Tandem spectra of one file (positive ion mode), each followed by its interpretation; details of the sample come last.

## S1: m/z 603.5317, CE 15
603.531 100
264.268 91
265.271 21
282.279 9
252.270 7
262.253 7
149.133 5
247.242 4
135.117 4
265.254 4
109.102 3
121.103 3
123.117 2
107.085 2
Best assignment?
Low-mass fragments fit 149.133 C11H17+. Tentative formulas, best first: C34H71N2O6+ (score 0.16, explains 75%). Elutes at 1.3 min.

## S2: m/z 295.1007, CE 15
163.033 100 C8H7N2S+
295.101 64 C16H15N4S+ precursor
133.076 57 C8H9N2+
136.022 40 C7H6NS+
236.119 37 C15H14N3+
237.125 18
131.061 14 C8H7N2+
164.040 12 C8H8N2S+•
267.034 8
165.048 8 C8H9N2S+
132.067 8
134.079 7
164.034 7
221.095 6
Identity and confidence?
Tentative composition C16H15N4S+. (p = 0.69). Elutes at 1.4 min.

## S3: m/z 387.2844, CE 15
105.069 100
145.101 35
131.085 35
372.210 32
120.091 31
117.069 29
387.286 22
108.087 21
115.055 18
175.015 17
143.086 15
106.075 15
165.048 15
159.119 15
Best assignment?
Low-mass fragments fit 143.086 C11H11+, 115.055 C9H7+, 105.069 C8H9+. Elutes at 1.4 min.

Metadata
MS platform: Waters SYNAPT G2-S
